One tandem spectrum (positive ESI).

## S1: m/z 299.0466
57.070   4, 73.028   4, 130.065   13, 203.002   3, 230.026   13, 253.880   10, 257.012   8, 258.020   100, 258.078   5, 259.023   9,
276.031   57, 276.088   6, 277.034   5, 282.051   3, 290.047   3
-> Probably not a sample metabolite as such: iron adduct ion, FeC8H21NO5S+. Confidence 0.57. RT = 13.9 min

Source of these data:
Organism or sample type: Archangium primigenium
Mass spectrometer: Orbitrap Fusion
Method: Orbitrap Fusion
Data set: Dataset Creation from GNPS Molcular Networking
